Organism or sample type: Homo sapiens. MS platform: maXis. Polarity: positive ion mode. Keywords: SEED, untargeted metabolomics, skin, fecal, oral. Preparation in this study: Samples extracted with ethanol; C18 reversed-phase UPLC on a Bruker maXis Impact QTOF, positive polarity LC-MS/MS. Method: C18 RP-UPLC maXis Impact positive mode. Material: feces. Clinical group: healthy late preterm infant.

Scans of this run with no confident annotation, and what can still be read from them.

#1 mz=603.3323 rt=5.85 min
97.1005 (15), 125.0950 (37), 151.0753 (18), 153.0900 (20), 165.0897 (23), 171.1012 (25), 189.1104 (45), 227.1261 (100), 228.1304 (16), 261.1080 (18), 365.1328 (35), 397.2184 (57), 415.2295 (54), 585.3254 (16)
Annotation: Best ion formula, uncertain: C30H51O12+. This ion alone may not settle the call. Confidence 0.88.
Peaks: 585.3254 C30H49O11+ (H2O lost); 415.2295 C21H35O8+; 397.2184 C21H33O7+; 227.1261 C12H19O4+; 189.1104 C9H17O4+; 171.1012 C9H15O3+; 165.0897 C10H13O2+; 153.0900 C9H13O2+; 151.0753 C9H11O2+; 125.0950 C8H13O+; 97.1005 C7H13+

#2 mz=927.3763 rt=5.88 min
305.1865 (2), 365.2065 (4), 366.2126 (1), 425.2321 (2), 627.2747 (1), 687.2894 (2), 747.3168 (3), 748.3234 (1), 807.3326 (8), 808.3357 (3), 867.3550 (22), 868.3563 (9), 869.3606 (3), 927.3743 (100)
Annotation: Precursor loses C2H4O2 to 867.3550, C6H12O6 to 747.3168. No formula scored well. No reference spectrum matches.

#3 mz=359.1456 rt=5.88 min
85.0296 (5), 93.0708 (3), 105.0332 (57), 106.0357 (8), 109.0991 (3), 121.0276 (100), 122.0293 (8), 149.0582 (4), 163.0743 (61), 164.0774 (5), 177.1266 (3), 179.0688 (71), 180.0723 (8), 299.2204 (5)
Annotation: Likely formula C20H22O6 ([M+H]+, ion C20H23O6+). A better scan would help confirm this. Confidence 0.86.
Peaks: 179.0688 C10H11O3+; 163.0743 C10H11O2+; 121.0276 C7H5O2+; 105.0332 C7H5O+; 85.0296 C4H5O2+

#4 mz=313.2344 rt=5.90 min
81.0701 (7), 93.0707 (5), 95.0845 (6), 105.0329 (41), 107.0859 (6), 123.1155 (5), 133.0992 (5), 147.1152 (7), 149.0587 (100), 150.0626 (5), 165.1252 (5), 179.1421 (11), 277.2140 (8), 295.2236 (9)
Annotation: Composition C18H33O4+; not identified further. A better scan would help confirm this. Confidence 0.92.
Peaks: 277.2140 C18H29O2+ (2 H2O lost); 179.1421 C12H19O+; 149.0587 C9H9O2+; 147.1152 C11H15+; 123.1155 C9H15+; 107.0859 C8H11+; 105.0329 C7H5O+; 95.0845 C7H11+; 93.0707 C7H9+; 81.0701 C6H9+

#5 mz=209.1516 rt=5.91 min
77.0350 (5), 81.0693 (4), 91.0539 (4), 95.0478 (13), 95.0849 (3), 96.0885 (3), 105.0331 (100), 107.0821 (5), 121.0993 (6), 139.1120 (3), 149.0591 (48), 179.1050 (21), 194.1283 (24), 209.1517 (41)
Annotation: Likely formula C13H20O2 ([M+H]+, ion C13H21O2+). A better scan would help confirm this. Confidence 0.71.
Peaks: 209.1517 C13H21O2+ precursor; 179.1050 C11H15O2+ (C2H6 lost); 105.0331 C7H5O+; 95.0478 C6H7O+; 91.0539 C7H7+

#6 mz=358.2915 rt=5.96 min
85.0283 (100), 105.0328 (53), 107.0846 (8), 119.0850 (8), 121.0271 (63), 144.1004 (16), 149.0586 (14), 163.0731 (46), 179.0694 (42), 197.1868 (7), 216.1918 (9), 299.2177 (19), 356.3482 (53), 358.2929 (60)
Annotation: Composition C20H40NO4+; not identified further. A better scan would help confirm this. Confidence 0.91.
Peaks: 358.2929 C20H40NO4+ precursor; 149.0586 C9H9O2+; 144.1004 C7H14NO2+; 121.0271 C7H5O2+; 119.0850 C9H11+; 107.0846 C8H11+; 105.0328 C7H5O+; 85.0283 C4H5O2+

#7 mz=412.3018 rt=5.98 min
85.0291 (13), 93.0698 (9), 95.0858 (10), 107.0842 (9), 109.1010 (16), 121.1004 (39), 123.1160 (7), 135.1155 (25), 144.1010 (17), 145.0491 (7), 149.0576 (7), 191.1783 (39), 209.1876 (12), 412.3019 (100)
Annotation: Tentatively the lipid CAR 16:2;O (C23H41NO5, [M+H]+). Confidence 0.53.
Peaks: 412.3019 C23H42NO5+ precursor; 191.1783 C14H23+; 145.0491 C6H9O4+; 144.1010 C7H14NO2+; 135.1155 C10H15+; 123.1160 C9H15+; 121.1004 C9H13+; 109.1010 C8H13+; 107.0842 C8H11+; 95.0858 C7H11+; 93.0698 C7H9+; 85.0291 C4H5O2+

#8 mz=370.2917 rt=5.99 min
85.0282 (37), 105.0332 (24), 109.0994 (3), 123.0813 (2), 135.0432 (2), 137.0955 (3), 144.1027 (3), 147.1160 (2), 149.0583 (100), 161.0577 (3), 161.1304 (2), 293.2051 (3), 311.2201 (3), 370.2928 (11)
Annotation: Tentatively the lipid CAR 14:1 (C21H40NO4, [M]+). A better scan would help confirm this. Confidence 0.58.
Peaks: 370.2928 C21H40NO4+ precursor; 149.0583 C9H9O2+; 105.0332 C7H5O+; 85.0282 C4H5O2+

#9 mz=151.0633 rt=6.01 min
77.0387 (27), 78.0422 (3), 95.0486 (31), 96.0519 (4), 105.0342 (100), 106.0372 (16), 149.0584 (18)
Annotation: Likely formula C6H6N4O ([M+H]+, ion C6H7N4O+). A better scan would help confirm this. Confidence 0.75.

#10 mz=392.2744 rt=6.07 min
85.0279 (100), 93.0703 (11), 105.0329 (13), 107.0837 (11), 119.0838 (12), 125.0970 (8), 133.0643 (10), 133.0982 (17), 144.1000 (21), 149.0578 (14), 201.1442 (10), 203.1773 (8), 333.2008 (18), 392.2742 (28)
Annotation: Best ion formula, uncertain: C21H39NNaO4+. This ion alone may not settle the call. Confidence 0.74.
Peaks: 392.2742 C21H39NNaO4+ precursor; 333.2008 C18H30NaO4+ (C3H9N lost); 149.0578 C7H10NaO2+; 125.0970 C8H13O+; 93.0703 C7H9+

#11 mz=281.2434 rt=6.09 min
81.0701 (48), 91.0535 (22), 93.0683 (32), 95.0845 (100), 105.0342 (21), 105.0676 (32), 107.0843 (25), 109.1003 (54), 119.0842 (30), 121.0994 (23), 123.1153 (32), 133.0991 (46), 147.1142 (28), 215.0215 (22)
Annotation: No formula scored well. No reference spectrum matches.

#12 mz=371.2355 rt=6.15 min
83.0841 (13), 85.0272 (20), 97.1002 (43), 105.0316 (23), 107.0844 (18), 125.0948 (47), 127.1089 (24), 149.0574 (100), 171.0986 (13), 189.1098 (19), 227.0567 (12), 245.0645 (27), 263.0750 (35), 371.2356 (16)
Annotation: By mass alone: 97.1002 C7H13+, 83.0841 C6H11+. No formula scored well. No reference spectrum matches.

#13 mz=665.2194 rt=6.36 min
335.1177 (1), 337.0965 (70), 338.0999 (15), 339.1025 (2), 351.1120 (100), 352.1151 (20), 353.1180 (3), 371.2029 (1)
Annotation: Ranked ion formulas (unconfirmed): C33H38NaO13+ (score 0.09, explains 100%). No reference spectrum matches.

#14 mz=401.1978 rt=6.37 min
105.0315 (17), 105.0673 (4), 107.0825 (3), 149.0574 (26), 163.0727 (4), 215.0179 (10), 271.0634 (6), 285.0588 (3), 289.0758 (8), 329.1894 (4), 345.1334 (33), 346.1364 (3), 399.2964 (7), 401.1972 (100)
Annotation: Precursor loses C4H8 to 345.1334. Ranked ion formulas (unconfirmed): C24H25N4O2+ (score 0.24, explains 79%). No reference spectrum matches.

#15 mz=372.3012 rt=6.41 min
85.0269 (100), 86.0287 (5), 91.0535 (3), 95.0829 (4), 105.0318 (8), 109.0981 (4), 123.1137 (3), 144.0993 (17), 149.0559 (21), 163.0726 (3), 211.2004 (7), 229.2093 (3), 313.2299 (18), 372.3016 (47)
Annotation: Precursor loses C3H9N to 313.2299. Ranked ion formulas (unconfirmed): C23H38N3O+ (score 0.09, explains 45%). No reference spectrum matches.

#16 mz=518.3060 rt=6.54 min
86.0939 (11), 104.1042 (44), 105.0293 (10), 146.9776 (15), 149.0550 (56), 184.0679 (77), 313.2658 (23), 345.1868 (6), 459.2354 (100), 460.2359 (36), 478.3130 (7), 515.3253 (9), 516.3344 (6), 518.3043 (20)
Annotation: Precursor loses C3H9N to 459.2354. No formula scored well. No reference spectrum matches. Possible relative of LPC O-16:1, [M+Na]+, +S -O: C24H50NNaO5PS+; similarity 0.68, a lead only.

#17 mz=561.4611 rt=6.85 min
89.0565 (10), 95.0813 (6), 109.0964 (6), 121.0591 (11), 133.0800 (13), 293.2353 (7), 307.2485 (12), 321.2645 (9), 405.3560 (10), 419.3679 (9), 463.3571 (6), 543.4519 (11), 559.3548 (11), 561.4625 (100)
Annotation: Precursor loses H2O to 543.4519. No formula scored well. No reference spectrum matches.

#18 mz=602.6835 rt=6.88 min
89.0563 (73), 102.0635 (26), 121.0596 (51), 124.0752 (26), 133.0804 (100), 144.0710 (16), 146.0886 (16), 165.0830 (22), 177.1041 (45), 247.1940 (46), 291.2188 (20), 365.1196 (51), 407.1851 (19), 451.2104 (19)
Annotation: No formula scored well. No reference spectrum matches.

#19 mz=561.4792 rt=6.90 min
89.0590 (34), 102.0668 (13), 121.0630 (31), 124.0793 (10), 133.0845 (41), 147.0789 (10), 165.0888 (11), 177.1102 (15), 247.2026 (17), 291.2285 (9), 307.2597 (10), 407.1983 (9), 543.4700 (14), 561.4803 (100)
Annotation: Precursor loses H2O to 543.4700. By mass alone: 89.0590 C4H9O2+. No formula scored well. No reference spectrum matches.

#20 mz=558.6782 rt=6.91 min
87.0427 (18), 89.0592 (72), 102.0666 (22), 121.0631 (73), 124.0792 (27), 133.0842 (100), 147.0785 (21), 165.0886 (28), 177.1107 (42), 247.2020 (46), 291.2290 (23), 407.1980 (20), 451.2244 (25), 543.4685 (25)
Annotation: By mass alone: 89.0592 C4H9O2+, 87.0427 C4H7O2+. No formula scored well. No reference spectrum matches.

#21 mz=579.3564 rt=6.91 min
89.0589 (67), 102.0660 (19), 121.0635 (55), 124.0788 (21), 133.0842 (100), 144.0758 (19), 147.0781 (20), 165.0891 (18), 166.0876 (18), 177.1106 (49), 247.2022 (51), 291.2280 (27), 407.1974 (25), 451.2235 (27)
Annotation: By mass alone: 89.0589 C4H9O2+. No formula scored well. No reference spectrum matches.

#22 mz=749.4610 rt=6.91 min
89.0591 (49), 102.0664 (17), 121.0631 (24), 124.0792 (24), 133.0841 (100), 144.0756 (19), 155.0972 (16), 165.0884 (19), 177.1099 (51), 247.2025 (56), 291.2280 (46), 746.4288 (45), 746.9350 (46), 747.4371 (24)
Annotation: By mass alone: 89.0591 C4H9O2+. No formula scored well. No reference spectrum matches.

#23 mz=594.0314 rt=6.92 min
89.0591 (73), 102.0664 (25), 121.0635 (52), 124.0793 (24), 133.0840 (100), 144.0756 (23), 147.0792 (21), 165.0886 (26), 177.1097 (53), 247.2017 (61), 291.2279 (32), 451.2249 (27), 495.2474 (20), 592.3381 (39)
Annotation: By mass alone: 89.0591 C4H9O2+. No formula scored well. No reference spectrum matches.

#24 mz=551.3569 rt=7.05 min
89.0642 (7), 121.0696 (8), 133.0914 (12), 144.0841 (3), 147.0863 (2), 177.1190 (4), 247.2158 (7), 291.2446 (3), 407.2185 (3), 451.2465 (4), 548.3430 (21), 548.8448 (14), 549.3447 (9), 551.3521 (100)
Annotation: Best ion formula, uncertain: C29H52NaO8+. This ion alone may not settle the call.

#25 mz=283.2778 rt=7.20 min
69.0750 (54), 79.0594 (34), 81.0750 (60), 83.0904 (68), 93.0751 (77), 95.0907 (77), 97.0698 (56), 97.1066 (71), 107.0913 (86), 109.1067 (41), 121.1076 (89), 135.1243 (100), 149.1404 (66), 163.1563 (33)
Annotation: No formula scored well. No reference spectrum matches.

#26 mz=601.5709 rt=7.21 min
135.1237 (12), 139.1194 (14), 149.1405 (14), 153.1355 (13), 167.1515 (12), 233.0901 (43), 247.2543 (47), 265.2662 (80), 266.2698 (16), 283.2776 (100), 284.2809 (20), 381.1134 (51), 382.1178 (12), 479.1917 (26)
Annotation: By mass alone: 149.1405 C5H17N4O+. No formula scored well. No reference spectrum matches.

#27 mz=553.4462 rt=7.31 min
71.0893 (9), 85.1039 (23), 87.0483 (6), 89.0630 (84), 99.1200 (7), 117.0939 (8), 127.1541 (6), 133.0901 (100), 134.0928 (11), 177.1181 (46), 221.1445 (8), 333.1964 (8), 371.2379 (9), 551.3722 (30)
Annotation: Best ion formula, uncertain: C28H61N2O8+. This ion alone may not settle the call. Much of the strong signal is not assigned to this ion.

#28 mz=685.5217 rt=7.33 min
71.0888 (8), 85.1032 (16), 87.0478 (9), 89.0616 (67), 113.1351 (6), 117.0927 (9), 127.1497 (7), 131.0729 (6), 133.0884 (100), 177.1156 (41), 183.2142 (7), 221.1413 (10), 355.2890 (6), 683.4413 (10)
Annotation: By mass alone: 127.1497 C9H19+, 89.0616 C4H9O2+, 85.1032 C6H13+. No formula scored well. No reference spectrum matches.

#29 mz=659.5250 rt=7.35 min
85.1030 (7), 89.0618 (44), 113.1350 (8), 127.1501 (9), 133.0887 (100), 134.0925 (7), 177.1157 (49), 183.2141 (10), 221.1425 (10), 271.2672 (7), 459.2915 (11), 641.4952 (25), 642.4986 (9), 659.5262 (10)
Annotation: By mass alone: 127.1501 C9H19+, 85.1030 C6H13+. No formula scored well. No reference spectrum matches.
